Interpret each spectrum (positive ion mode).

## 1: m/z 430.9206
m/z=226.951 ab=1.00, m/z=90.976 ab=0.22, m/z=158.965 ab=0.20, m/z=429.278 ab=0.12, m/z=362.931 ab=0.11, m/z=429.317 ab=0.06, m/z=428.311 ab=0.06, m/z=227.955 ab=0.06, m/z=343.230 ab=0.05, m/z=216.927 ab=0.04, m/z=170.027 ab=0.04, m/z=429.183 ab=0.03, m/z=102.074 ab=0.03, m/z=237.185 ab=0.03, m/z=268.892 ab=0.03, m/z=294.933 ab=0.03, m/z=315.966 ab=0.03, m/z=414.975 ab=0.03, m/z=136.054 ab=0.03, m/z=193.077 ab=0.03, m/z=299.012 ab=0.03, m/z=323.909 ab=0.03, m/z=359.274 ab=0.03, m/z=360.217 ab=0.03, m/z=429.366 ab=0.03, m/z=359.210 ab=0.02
Likely inorganic or metal-containing ion. Confidence 0.80. Eluted at 582 s.

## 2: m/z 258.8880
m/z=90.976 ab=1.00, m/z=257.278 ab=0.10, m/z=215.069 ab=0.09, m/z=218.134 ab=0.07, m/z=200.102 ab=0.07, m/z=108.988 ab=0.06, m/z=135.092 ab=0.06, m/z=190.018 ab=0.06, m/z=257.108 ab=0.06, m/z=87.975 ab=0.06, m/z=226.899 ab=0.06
Probably not a sample metabolite as such: salt cluster ion, CH5O4Cl2Na3K+. This scan alone may not settle the call. Confidence 0.94. Eluted at 557 s.

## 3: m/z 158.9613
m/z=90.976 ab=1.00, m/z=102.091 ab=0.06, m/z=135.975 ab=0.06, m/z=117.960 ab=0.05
Likely inorganic or metal-containing ion. Confidence 0.80. Eluted at 540 s.

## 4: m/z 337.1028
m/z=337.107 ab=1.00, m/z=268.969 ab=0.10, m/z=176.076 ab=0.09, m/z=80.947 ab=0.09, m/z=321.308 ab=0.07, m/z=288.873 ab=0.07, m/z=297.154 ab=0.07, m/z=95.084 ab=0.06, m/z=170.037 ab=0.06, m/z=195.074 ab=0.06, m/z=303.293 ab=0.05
Best ion formula, uncertain: C18H18NaO5+. This scan alone may not settle the call. Eluted at 540 s.

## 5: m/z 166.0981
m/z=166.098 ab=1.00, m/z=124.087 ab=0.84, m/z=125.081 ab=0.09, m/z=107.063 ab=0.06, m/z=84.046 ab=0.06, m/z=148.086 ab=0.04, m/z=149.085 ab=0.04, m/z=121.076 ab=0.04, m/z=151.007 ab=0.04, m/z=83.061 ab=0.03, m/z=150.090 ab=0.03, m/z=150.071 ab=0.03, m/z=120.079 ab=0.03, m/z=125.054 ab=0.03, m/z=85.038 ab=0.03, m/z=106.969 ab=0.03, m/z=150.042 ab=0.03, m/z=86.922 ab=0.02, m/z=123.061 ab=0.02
C8H12N3O+; most likely C8H11N3O as [M+H]+. No structure assigned. Likely class: Organonitrogen compounds. This scan alone may not settle the call. Confidence 0.86. Eluted at 547 s.
Peaks:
  84.046: C4H6NO+ (C4H6N2 lost)
  121.076: C7H9N2+ (CH3NO lost)
  124.087: C6H10N3+ (C2H2O lost)
  148.086: C8H10N3+ (H2O lost)
  166.098: precursor
Candidates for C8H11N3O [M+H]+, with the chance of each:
  N-(2,5-dimethylpyrimidin-4-yl)acetamide, CC(=O)Nc1nc(C)ncc1C (in silico) (0.06)
  N-(2,6-dimethylpyrimidin-4-yl)acetamide, CC(=O)Nc1cc(C)nc(C)n1 (in silico) (0.05)
  N-(4,6-dimethylpyrimidin-2-yl)acetamide, CC(=O)Nc1nc(C)cc(C)n1 (0.05)
  other (0.84)

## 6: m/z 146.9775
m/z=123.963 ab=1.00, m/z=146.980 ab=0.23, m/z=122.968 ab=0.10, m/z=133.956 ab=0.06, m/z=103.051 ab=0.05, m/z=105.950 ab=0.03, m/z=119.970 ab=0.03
Likely inorganic or metal-containing ion. Confidence 0.80. Eluted at 541 s.

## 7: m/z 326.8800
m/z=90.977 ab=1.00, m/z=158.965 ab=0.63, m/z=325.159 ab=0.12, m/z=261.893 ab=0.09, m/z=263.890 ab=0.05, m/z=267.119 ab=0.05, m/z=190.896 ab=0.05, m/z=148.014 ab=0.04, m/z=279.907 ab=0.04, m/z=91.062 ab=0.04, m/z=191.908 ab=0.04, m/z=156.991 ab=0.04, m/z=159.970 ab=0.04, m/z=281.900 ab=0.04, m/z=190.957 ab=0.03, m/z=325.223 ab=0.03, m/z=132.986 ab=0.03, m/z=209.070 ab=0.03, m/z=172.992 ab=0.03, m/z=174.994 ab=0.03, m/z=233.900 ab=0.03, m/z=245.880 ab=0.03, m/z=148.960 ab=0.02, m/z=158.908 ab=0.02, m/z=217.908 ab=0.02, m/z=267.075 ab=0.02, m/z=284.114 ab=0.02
Likely inorganic or metal-containing ion. Confidence 0.80. Eluted at 558 s.

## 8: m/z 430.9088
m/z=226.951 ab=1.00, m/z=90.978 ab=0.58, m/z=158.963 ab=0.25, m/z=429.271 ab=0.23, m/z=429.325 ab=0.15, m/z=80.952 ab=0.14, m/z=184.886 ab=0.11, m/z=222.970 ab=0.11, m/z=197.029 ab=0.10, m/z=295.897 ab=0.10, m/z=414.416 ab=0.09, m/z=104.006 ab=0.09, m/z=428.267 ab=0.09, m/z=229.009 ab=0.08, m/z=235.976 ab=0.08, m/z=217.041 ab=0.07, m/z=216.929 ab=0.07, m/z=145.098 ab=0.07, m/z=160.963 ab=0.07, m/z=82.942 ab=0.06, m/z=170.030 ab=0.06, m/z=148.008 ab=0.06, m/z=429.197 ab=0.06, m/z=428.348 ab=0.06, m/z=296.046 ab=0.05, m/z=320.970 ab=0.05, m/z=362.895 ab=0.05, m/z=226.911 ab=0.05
Likely inorganic or metal-containing ion. This scan alone may not settle the call. Confidence 0.54. Eluted at 573 s.

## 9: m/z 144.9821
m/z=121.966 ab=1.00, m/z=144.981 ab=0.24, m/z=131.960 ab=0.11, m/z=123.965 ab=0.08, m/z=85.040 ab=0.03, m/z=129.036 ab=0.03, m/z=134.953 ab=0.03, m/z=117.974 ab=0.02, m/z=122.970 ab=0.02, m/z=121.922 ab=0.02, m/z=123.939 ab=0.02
Likely inorganic or metal-containing ion. Confidence 0.80. Eluted at 540 s.

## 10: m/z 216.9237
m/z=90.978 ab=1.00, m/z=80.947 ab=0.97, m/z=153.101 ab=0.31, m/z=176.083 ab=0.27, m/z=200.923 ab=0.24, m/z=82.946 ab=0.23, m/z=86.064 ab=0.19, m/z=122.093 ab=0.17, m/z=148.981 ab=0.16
Likely inorganic or metal-containing ion. Confidence 0.80. Eluted at 561 s.

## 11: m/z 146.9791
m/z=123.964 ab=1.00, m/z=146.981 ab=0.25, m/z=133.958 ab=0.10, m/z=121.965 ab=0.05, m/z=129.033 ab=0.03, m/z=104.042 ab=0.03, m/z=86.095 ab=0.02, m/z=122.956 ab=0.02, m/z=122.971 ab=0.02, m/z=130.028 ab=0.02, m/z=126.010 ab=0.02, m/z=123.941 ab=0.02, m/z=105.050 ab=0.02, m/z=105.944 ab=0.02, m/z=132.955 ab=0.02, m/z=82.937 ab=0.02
Likely inorganic or metal-containing ion. Confidence 0.80. Eluted at 548 s.

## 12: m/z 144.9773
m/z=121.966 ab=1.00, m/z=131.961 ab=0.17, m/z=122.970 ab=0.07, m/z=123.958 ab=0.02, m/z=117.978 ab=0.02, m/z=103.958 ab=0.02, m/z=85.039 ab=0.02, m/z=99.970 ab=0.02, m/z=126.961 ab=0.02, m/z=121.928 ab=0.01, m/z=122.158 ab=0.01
Likely inorganic or metal-containing ion. Confidence 0.80. Eluted at 551 s.

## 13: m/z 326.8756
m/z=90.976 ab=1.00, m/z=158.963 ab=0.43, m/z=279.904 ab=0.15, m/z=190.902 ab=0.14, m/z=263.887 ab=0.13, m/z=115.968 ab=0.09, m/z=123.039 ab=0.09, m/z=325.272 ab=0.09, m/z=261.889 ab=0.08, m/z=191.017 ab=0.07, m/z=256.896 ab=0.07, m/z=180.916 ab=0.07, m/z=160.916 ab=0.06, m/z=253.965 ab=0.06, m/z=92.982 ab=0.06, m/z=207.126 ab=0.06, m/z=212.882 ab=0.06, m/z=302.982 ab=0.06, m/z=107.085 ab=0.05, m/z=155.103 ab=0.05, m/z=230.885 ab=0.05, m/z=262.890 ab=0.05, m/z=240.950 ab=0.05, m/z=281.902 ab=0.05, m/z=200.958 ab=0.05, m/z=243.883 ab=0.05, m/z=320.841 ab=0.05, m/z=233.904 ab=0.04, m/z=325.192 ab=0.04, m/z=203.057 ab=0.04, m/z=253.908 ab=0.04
Likely inorganic or metal-containing ion. This scan alone may not settle the call. Confidence 0.57. Eluted at 548 s.

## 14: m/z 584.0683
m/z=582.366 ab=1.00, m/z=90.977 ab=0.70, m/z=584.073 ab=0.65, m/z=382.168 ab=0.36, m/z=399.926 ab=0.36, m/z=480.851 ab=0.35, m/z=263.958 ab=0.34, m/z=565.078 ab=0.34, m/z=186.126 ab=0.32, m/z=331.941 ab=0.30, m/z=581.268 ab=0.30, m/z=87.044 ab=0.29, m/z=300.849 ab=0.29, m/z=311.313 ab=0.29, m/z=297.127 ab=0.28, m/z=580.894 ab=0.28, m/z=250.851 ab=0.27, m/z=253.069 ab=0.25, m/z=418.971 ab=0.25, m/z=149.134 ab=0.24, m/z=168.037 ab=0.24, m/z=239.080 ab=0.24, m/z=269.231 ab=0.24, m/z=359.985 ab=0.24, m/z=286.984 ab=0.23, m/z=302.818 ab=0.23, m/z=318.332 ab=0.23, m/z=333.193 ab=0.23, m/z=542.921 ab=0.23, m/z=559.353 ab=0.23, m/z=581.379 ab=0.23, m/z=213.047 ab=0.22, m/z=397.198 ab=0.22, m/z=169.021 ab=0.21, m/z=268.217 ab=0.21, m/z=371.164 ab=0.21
Fragments with one fitting formula: 149.134 C11H17+, 87.044 C4H7O2+. Eluted at 568 s.

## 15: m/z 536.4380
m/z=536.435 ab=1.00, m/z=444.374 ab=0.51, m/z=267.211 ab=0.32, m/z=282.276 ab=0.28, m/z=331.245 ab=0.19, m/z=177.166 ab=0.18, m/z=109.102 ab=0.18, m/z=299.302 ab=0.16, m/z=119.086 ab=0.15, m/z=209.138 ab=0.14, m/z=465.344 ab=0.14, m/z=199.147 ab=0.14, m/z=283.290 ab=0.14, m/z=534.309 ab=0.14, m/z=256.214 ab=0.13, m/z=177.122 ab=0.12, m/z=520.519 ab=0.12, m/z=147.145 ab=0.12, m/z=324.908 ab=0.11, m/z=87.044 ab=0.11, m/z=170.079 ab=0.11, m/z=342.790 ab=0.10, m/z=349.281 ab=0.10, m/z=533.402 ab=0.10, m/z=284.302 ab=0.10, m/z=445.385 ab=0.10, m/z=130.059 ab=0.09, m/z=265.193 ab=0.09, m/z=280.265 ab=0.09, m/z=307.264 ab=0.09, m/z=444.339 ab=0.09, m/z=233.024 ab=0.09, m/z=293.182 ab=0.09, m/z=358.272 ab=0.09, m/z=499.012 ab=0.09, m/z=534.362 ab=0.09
Fragments with one fitting formula: 119.086 C9H11+, 109.102 C8H13+, 87.044 C4H7O2+. Eluted at 549 s.

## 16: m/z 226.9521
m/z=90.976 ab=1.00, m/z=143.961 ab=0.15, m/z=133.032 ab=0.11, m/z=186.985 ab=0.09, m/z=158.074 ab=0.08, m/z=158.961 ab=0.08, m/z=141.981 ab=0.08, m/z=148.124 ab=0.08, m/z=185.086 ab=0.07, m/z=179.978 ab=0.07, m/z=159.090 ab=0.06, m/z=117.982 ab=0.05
Likely inorganic or metal-containing ion. Confidence 0.80. Eluted at 536 s.

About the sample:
Acquired on: impact
Study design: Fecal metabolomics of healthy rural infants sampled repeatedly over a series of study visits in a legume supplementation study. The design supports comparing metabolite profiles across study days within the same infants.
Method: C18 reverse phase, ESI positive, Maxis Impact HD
Run type: blank
Data set: Malawi Legume Study
